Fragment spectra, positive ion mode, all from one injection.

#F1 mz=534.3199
104.1070,15(C5H14NO+) 184.0737,55(C5H15NO4P+) 516.3113,100(C26H47NO7P+ (loss of H2O))
534.3215,12(C26H49NO8P+ precursor)
Interpretation: Ion formula probably C26H49NO8P+. Likely class: Glycerophospholipids. (p = 0.81).

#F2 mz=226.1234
54.0095,100 68.0123,14(C3H2NO+) 129.0699,10(C10H9+ (loss of C5H7NO))
130.1589,4 171.1387,23 215.1049,8
226.1239,40(C15H16NO+ precursor)
Interpretation: C15H16NO+; most likely C15H15NO as [M+H]+. No structure assigned. This scan alone may not settle the call. (p = 0.90).
Possible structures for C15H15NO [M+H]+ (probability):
oletimol, CC(=NCc1ccccc1)c1ccccc1O (0.29)
N-benzyl-4-methylbenzamide, Cc1ccc(C(=O)NCc2ccccc2)cc1 (0.04)
not listed (0.67)

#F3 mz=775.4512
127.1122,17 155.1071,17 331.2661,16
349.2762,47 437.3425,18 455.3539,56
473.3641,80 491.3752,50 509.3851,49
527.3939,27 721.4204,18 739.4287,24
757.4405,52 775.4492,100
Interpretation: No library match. Formula: undetermined. Mass differences fit H2O to 757.4405, 2 H2O to 739.4287, 3 H2O to 721.4204. By mass alone: 155.1071 C9H15O2+, 127.1122 C8H15O+.

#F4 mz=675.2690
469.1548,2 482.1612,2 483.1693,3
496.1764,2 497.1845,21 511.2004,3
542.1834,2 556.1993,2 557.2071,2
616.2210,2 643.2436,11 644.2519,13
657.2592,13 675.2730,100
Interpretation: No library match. Ranked ion formulas (unconfirmed): C38H40N2NaO8+, score 0.38; C35H39N4O10+, score 0.09. Mass differences fit H2O to 657.2592, CH4O to 643.2436.

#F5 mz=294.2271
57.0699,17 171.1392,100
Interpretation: C14H32NO5+; most likely C14H28O5 as [M+NH4]+. No structure assigned. Some main peaks are unassigned, so the spectrum may be mixed.

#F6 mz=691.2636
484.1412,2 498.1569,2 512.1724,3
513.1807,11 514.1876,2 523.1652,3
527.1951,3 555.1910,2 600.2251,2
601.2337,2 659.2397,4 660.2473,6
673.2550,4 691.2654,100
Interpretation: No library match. Ranked ion formulas (unconfirmed): C38H40N2NaO9+, score 0.55. Top candidate: [M+Na]+ of C38H40N2O9. If C38H40N2NaO9+: fragment formulas: 673.2550 C38H38N2NaO8+, 659.2397 C37H36N2NaO8+, 600.2251 C34H34NO9+, 527.1951 C32H28N2NaO4+, 514.1876 C30H28NO7+, 513.1807 C31H26N2NaO4+, 512.1724 C30H26NO7+, 498.1569 C29H24NO7+, 484.1412 C28H22NO7+. Mass differences fit H2O to 673.2550.

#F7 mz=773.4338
127.1112,26(C8H15O+) 155.1067,25(C9H15O2+) 159.1168,28(C12H15+)
329.2497,44(C22H33O2+) 347.2602,100(C22H35O3+) 365.2738,24
453.3407,46 471.3503,92 489.3603,70(C30H49O5+)
507.3723,85 525.3832,65 737.4106,26(C39H61O13+ (loss of 2 H2O))
755.4283,67 773.4349,100(C39H65O15+ precursor)
Interpretation: Ion formula probably C39H65O15+. (p = 0.74).

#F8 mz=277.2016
54.0096,100 68.0124,15 129.0701,9(C10H9+)
130.1592,5 171.1388,29(C10H19O2+) 215.1049,6
226.1239,37 227.1271,6 275.2012,14
277.2010,44(C14H29O5+ precursor)
Interpretation: Composition C14H29O5+; not identified further. This scan alone may not settle the call. (p = 0.95).
Possible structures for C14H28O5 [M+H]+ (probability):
2-[2-(2-hydroxyethoxy)ethoxy]ethyl 2-ethylhexanoate, CCCCC(CC)C(=O)OCCOCCOCCO (0.11)
2-[2-(2-hydroxyethoxy)ethoxy]ethyl octanoate, CCCCCCCC(=O)OCCOCCOCCO (0.04)
2-[2-(2-hydroxyethoxy)ethoxy]ethyl 6-methylheptanoate, CC(C)CCCCC(=O)OCCOCCOCCO (0.03)
not listed (0.82)

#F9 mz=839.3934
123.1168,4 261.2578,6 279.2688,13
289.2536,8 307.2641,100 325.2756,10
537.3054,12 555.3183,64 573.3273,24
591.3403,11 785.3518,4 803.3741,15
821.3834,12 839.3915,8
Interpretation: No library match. Formula: undetermined. Mass differences fit H2O to 821.3834, 2 H2O to 803.3741.

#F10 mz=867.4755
189.1644,4 191.1802,20(C14H23+) 203.1800,13(C15H23+)
205.1958,4(C15H25+) 231.0507,4(C9H11O7+) 249.0616,5(C9H13O8+)
249.1858,5(C16H25O2+) 393.3539,8(C29H45+) 411.1154,8(C15H23O13+)
411.3645,16(C29H47O+) 439.3601,100(C30H47O2+) 687.4152,31
705.4258,10 867.4789,5(C45H71O16+ precursor)
Interpretation: C45H71O16+; most likely C45H70O16 as [M+H]+. No structure assigned. Likely class: Prenol lipids. (p = 0.81).

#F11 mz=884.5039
189.1639,3 191.1809,17 203.1803,9(C15H23+)
205.1966,4 247.1713,4 249.1865,4
393.3541,8(C29H45+) 439.3597,100(C30H47O2+) 687.4108,8(C39H59O10+)
705.4239,11(C39H61O11+) 884.5067,95(C45H74NO16+ precursor)
Interpretation: C45H74NO16+; most likely C45H70O16 as [M+NH4]+. No structure assigned. Likely class: Prenol lipids. (p = 0.82).

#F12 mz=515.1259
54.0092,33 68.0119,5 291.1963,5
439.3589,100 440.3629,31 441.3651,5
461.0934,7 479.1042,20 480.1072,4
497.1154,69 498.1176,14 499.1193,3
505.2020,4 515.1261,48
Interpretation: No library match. Formula: undetermined. Mass differences fit H2O to 497.1154, 2 H2O to 479.1042.

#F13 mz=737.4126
187.1483,6(C14H19+) 189.1638,7(C14H21+) 201.1632,9(C15H21+)
213.1653,5 215.1797,4(C16H23+) 219.1743,5(C15H23O+)
407.3315,30(C29H43O+) 435.3273,15(C30H43O2+) 453.3396,100(C30H45O3+)
471.3485,15(C30H47O4+) 489.3613,6 701.3942,5(C39H57O11+ (loss of 2 H2O))
719.4034,11(C39H59O12+ (loss of H2O)) 737.4146,31(C39H61O13+ precursor)
Interpretation: C39H61O13+; most likely C39H60O13 as [M+H]+. No structure assigned. (p = 0.80).

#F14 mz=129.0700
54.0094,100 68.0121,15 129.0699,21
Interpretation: Composition C10H9+; not identified further. This scan alone may not settle the call. Some main peaks are unassigned, so the spectrum may be mixed.

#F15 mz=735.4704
189.1649,5(C14H21+) 201.1637,5(C15H21+) 203.1802,5(C15H23+)
215.1804,3 217.1957,6(C16H25+) 235.2064,6(C16H27O+)
255.2102,4 295.1041,11(C11H19O9+) 405.3539,27(C30H45+)
423.3636,100(C30H47O+) 441.3737,24(C30H49O2+) 585.4161,5(C36H57O6+)
603.4297,19(C36H59O7+) 735.4719,16(C41H67O11+ precursor)
Interpretation: Ion formula probably C41H67O11+. Likely class: Prenol lipids. (p = 0.83).
